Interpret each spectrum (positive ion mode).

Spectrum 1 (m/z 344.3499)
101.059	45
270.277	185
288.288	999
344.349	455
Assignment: Best ion formula, uncertain: C21H46NO2+. (p = 0.51). Retention time: 1311 s.
Fragment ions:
  m/z 344.349 C21H46NO2+ (precursor)
  m/z 288.288 C17H38NO2+ loss of C4H8
  m/z 270.277 C17H36NO+ loss of C4H10O
  m/z 101.059 C5H9O2+

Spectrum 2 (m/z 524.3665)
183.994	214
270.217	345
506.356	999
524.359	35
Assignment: Best ion formula, uncertain: C26H55NO7P+. (p = 0.86). Retention time: 1277 s.
Fragment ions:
  m/z 506.356 C26H53NO6P+ loss of H2O

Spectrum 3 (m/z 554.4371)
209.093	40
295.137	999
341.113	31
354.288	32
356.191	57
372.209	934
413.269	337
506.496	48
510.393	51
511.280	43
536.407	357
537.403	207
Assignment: Ion formula C32H60NO6+; adduct and structure open. This scan alone may not settle the call. Retention time: 1265 s.

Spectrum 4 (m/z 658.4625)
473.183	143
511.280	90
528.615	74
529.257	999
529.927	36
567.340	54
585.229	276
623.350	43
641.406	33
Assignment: Ion formula C39H64NO7+; adduct and structure open. This scan alone may not settle the call. Much of the strong signal is not assigned to this ion. Retention time: 1302 s.

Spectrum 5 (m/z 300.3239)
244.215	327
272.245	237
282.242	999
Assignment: Ion formula C19H42NO+; adduct and structure open. This scan alone may not settle the call. Much of the strong signal is not assigned to this ion. Retention time: 1272 s.

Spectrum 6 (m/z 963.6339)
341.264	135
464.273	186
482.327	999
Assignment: Ion formula C46H97N2O14P2+; adduct and structure open. This scan alone may not settle the call. (p = 0.91). Retention time: 1324 s.
Fragment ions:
  m/z 464.273 C22H43NO7P+

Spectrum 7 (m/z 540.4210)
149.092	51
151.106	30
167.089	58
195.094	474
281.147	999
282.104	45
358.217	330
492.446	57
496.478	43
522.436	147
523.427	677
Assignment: Best ion formula, uncertain: C31H58NO6+. This scan alone may not settle the call. Retention time: 1232 s.

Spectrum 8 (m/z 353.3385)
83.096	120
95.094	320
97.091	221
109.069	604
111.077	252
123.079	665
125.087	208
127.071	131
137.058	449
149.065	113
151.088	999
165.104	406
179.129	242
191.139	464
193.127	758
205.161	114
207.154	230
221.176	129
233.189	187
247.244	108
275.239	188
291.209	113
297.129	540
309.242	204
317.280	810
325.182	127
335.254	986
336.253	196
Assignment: Ion formula C23H45O2+; adduct and structure open. This scan alone may not settle the call. Much of the strong signal is not assigned to this ion. Retention time: 1247 s.

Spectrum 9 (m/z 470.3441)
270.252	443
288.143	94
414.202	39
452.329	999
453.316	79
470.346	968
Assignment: Best ion formula, uncertain: C26H48NO6+. Retention time: 1234 s.

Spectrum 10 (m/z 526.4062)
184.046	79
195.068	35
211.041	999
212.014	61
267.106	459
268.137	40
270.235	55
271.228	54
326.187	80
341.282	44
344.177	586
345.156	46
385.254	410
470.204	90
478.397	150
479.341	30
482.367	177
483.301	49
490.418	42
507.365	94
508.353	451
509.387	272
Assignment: Best ion formula, uncertain: C30H56NO6+. This scan alone may not settle the call. Retention time: 1236 s.

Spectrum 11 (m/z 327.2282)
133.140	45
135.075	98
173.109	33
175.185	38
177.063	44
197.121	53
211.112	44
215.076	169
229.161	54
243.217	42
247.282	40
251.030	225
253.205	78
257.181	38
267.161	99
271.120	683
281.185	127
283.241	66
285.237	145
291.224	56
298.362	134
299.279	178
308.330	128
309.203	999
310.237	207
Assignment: Best ion formula, uncertain: C22H31O2+. This scan alone may not settle the call. Much of the strong signal is not assigned to this ion. Retention time: 1281 s.

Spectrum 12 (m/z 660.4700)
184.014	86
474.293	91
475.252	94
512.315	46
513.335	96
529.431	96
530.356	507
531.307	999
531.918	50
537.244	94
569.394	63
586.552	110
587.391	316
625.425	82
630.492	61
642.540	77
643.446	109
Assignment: Best ion formula, uncertain: C39H64NO7+. The selected precursor is its M+2 isotope peak. Retention time: 1313 s.

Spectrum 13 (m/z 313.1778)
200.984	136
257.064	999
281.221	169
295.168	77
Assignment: Best ion formula, uncertain: C20H25O3+. This scan alone may not settle the call. Much of the strong signal is not assigned to this ion. Retention time: 1242 s.

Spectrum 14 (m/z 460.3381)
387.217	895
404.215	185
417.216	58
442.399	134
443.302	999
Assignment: Best ion formula, uncertain: C28H46NO4+. This scan alone may not settle the call. Much of the strong signal is not assigned to this ion. Retention time: 1270 s.

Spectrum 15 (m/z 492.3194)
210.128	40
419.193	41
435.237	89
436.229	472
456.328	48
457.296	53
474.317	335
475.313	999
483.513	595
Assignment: Best ion formula, uncertain: C28H47NO4P+. This ion alone may not settle the call. Much of the strong signal is not assigned to this ion. Retention time: 1288 s.

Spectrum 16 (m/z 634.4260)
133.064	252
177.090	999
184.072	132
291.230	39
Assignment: Tentative formulas, best first: C36H60NO8+ (score 0.78, explains 100%). If C36H60NO8+: peaks explained: 177.090 C11H13O2+, 133.064 C9H9O+. Retention time: 1295 s.

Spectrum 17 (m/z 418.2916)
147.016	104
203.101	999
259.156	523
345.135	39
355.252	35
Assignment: Best ion formula, uncertain: C25H40NO4+. This scan alone may not settle the call. Much of the strong signal is not assigned to this ion. Retention time: 1253 s.

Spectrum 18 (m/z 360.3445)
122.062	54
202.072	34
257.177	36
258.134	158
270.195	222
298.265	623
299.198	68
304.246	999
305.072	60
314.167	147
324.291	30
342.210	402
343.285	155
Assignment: Best ion formula, uncertain: C21H46NO3+. Much of the strong signal is not assigned to this ion. Retention time: 1274 s.

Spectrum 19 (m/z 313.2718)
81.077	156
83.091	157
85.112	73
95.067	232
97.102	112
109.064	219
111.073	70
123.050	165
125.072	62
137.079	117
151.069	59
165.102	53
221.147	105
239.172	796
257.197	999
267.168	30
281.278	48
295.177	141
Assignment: Ion formula C19H37O3+; adduct and structure open. This scan alone may not settle the call. Much of the strong signal is not assigned to this ion. Retention time: 1308 s.

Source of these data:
Organism or sample type: Homo sapiens
Instrument: LTQ Orbitrap Velos
Preparation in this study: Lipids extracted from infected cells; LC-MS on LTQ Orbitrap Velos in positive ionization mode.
Sample metadata: material: cells; method: lipidomics, positive ionization, LTQ Orbitrap Velos; treatment: icSARS-CoV delta ORF6 mutant infection; dose: MOI 5; strain: 2B4; time: 60 h post-infection
Dataset: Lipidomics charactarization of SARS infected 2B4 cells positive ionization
